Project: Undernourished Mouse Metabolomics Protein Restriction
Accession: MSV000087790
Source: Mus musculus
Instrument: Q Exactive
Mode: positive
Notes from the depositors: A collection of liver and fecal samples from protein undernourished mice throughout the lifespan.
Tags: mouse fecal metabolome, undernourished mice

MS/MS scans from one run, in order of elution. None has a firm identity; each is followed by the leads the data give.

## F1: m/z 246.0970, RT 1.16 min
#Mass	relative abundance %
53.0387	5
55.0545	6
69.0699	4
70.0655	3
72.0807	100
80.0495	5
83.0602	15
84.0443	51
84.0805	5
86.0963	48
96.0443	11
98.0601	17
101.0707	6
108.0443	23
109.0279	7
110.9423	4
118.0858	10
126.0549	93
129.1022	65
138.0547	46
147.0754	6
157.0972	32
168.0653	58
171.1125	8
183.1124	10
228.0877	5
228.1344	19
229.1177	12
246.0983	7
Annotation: Tentative composition C10H16NO6+.
Peak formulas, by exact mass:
- 53.0387: C4H5+ (C6H11NO6 lost)
- 55.0545: C4H7+ (C6H9NO6 lost)
- 72.0807: C4H10N+ (C6H6O6 lost)
- 80.0495: C5H6N+ (C5H10O6 lost)
- 84.0443: C4H6NO+ (C6H10O5 lost)
- 84.0805: C5H10N+ (C5H6O6 lost)
- 86.0963: C5H12N+ (C5H4O6 lost)
- 96.0443: C5H6NO+ (C5H10O5 lost)
- 98.0601: C5H8NO+ (C5H8O5 lost)
- 108.0443: C6H6NO+ (C4H10O5 lost)
- 109.0279: C6H5O2+ (C4H11NO4 lost)
- 118.0858: C5H12NO2+ (C5H4O4 lost)
- 126.0549: C6H8NO2+ (C4H8O4 lost)
- 138.0547: C7H8NO2+ (C3H8O4 lost)
- 168.0653: C8H10NO3+ (C2H6O3 lost)
- 228.0877: C10H14NO5+ (H2O lost)
- 246.0983: C10H16NO6+ precursor

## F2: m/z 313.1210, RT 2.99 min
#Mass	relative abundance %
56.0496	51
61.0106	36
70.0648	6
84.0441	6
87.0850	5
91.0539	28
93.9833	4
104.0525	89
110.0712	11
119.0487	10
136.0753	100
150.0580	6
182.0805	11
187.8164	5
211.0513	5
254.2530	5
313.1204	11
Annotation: Likely Methionyl-tyrosine, CSCCC(N)C(=O)NC(Cc1ccc(O)cc1)C(=O)O or a close isomer (C14H20N2O4S, [M+H]+). Likely class: Carboxylic acids and derivatives.
Candidates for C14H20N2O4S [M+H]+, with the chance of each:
- Methionyl-tyrosine, CSCCC(N)C(=O)NC(Cc1ccc(O)cc1)C(=O)O: 0.73
- Tyr-Met, CSCCC(NC(=O)C(N)Cc1ccc(O)cc1)C(=O)O: 0.03
- other: 0.24
Peak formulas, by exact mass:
- 56.0496: C3H6N+
- 61.0106: C2H5S+
- 70.0648: C4H8N+
- 84.0441: C4H6NO+
- 91.0539: C7H7+
- 104.0525: C4H10NS+
- 119.0487: C8H7O+ (C6H14N2O3S lost)
- 136.0753: C8H10NO+ (C6H11NO3S lost)
- 150.0580: C5H12NO2S+ (C9H9NO2 lost)
- 182.0805: C9H12NO3+ (C5H9NOS lost)
- 313.1204: C14H21N2O4S+ precursor

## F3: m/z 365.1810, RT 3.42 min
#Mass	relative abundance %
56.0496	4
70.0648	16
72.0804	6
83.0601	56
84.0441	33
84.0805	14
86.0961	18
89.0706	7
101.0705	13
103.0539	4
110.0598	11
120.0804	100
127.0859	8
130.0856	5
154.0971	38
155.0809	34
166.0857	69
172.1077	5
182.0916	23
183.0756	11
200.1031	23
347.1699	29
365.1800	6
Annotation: Likely Gln-Ala-Phe, CC(NC(=O)C(N)CCC(N)=O)C(=O)NC(Cc1ccccc1)C(=O)O or a close isomer (C17H24N4O5, [M+H]+). Likely class: Polypeptides.
Candidates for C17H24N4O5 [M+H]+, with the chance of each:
- Gln-Ala-Phe, CC(NC(=O)C(N)CCC(N)=O)C(=O)NC(Cc1ccccc1)C(=O)O: 0.74
- other: 0.26
Peak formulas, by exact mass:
- 56.0496: C3H6N+
- 70.0648: C4H8N+
- 72.0804: C4H10N+
- 83.0601: C4H7N2+
- 84.0441: C4H6NO+
- 84.0805: C5H10N+
- 86.0961: C5H12N+
- 89.0706: C3H9N2O+
- 101.0705: C4H9N2O+
- 110.0598: C6H8NO+
- 120.0804: C8H10N+
- 127.0859: C6H11N2O+
- 130.0856: C6H12NO2+
- 154.0971: C7H12N3O+
- 155.0809: C7H11N2O2+
- 166.0857: C9H12NO2+ (C8H13N3O3 lost)
- 172.1077: C7H14N3O2+ (C10H11NO3 lost)
- 182.0916: C8H12N3O2+ (C9H13NO3 lost)
- 183.0756: C8H11N2O3+ (C9H14N2O2 lost)
- 200.1031: C8H14N3O3+ (C9H11NO2 lost)
- 347.1699: C17H23N4O4+ (H2O lost)
- 365.1800: C17H25N4O5+ precursor

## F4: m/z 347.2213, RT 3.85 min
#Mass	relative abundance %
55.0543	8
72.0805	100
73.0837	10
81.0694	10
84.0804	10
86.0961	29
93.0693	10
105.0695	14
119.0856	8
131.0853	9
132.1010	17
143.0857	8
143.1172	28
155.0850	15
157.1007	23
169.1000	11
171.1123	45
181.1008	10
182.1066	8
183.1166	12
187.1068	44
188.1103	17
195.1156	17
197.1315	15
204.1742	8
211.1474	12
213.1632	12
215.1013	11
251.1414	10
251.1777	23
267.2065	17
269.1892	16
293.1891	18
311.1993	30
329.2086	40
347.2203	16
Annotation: Losses from the precursor: 2 H2O to 311.1993, 3 H2O to 293.1891. By mass alone: 157.1007 C12H13+, 155.0850 C12H11+, 143.0857 C11H11+, 131.0853 C10H11+, 119.0856 C9H11+, 105.0695 C8H9+, 93.0693 C7H9+, 86.0961 C5H12N+, 84.0804 C5H10N+, 81.0694 C6H9+, 72.0805 C4H10N+, 55.0543 C4H7+. Commonly read as 86.0961 (leucine or isoleucine immonium), though other structures fit. No formula scored well. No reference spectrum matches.

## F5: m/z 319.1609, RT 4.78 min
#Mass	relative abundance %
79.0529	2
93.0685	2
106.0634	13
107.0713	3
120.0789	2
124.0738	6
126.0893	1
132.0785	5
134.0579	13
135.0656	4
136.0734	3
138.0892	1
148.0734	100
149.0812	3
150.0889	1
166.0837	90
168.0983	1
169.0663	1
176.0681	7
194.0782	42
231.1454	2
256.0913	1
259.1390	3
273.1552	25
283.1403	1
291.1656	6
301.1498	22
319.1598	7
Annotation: Losses from the precursor: H2O to 301.1498, CH2O2 to 273.1552. Candidate ion formulas, none certain: C12H23N4O6+ (score 0.30, explains 86%). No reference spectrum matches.

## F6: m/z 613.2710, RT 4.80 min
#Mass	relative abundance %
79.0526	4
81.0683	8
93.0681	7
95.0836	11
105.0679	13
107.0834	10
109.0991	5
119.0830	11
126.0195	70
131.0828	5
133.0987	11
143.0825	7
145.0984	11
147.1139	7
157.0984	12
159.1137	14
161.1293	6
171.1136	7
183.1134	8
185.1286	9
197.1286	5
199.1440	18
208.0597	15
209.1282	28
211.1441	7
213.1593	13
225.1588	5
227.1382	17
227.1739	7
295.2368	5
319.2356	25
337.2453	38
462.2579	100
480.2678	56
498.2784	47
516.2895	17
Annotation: Tentative composition C26H47N2O10S2+. The selected precursor is its M+2 isotope peak.

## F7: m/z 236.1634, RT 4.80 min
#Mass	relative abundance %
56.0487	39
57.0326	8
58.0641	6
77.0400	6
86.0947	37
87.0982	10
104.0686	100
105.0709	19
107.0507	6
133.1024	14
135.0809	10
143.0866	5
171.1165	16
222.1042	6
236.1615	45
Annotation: Tentative composition C14H22NO2+. This spectrum alone may not be enough to confirm it.

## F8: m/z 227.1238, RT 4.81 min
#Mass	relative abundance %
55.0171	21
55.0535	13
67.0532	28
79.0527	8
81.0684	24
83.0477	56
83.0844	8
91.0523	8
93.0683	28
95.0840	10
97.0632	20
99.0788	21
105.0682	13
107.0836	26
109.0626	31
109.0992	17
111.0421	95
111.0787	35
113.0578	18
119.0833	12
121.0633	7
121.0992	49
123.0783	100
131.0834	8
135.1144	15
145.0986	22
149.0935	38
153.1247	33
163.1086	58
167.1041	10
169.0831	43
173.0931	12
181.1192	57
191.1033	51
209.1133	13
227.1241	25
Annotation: Tentative composition C10H20NaO4+. This spectrum alone may not be enough to confirm it.
Peak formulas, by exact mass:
- 55.0171: C3H3O+ (C7H17NaO3 lost)
- 55.0535: C4H7+ (C6H13NaO4 lost)
- 67.0532: C5H7+ (C5H13NaO4 lost)
- 83.0844: C6H11+ (C4H9NaO4 lost)
- 97.0632: C4H10NaO+ (C6H10O3 lost)
- 109.0626: C5H10NaO+ (C5H10O3 lost)
- 111.0421: C4H8NaO2+ (C6H12O2 lost)
- 111.0787: C5H12NaO+ (C5H8O3 lost)
- 113.0578: C4H10NaO2+ (C6H10O2 lost)
- 123.0783: C6H12NaO+ (C4H8O3 lost)
- 149.0935: C8H14NaO+ (C2H6O3 lost)
- 153.1247: C8H18NaO+ (C2H2O3 lost)
- 163.1086: C9H16NaO+ (CH2O2 + H2O lost)
- 167.1041: C8H16NaO2+ (C2H4O2 lost)
- 169.0831: C7H14NaO3+ (C3H6O lost)
- 181.1192: C9H18NaO2+ (CH2O2 lost)
- 209.1133: C10H18NaO3+ (H2O lost)
- 227.1241: C10H20NaO4+ precursor

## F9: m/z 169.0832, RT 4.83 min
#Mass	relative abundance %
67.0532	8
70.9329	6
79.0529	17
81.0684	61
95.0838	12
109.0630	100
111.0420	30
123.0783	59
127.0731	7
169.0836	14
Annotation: Losses from the precursor: CH2O2 to 123.0783, C2H4O2 to 109.0630, C2H2O3 to 95.0838. No formula scored well. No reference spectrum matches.

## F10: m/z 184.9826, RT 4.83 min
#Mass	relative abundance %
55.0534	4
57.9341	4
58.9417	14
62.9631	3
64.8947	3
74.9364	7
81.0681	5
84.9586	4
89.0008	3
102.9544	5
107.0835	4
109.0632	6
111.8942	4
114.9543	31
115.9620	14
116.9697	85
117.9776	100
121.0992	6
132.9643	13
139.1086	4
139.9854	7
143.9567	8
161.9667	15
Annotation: Reads as inorganic or metal-containing ion.

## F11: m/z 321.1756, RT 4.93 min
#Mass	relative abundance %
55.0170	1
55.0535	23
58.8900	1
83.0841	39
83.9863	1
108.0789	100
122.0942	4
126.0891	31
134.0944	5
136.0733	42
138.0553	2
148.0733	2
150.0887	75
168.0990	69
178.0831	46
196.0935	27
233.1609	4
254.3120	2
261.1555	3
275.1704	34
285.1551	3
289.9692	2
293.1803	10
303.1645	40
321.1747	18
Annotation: Losses from the precursor: H2O to 303.1645, CO to 293.1803, CH2O2 to 275.1704. By mass alone: 55.0535 C4H7+. No formula scored well. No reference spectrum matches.

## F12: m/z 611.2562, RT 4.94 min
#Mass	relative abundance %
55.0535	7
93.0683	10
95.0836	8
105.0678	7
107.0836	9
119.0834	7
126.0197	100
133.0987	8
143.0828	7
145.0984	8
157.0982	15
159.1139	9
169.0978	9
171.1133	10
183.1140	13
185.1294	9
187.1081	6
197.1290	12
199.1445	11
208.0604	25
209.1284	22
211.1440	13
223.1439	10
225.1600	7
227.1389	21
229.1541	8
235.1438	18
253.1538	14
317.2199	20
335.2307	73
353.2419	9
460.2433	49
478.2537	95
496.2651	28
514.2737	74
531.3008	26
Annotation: Losses from the precursor: SO3 to 531.3008. By mass alone: 55.0535 C4H7+. No formula scored well. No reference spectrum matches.

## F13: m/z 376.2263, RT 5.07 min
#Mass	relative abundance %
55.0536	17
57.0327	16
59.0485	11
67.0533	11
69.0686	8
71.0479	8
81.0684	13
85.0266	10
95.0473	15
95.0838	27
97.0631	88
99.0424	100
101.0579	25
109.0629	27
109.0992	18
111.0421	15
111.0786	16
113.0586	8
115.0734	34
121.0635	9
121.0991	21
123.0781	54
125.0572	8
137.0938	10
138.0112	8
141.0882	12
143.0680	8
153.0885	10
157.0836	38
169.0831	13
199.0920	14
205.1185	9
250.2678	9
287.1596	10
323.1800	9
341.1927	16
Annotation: By mass alone: 59.0485 C3H7O+, 57.0327 C3H5O+, 55.0536 C4H7+. No formula scored well. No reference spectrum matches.

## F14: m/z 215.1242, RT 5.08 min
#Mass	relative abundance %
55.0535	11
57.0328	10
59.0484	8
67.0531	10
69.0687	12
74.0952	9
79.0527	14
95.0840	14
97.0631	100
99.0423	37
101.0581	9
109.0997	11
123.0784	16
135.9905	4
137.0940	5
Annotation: By mass alone: 74.0952 C4H12N+, 59.0484 C3H7O+. No formula scored well. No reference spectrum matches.

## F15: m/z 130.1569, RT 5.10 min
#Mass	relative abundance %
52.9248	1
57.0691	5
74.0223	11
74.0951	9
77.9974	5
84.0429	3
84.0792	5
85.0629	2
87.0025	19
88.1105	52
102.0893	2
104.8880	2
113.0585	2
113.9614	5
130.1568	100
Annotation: Losses from the precursor: C3H6 to 88.1105, C4H8 to 74.0951. By mass alone: 57.0691 C4H9+. No formula scored well. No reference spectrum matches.

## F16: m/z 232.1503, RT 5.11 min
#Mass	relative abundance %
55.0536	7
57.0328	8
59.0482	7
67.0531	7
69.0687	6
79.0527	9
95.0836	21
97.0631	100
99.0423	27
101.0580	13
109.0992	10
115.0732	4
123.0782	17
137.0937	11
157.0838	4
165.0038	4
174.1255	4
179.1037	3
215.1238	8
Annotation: No formula scored well. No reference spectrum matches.
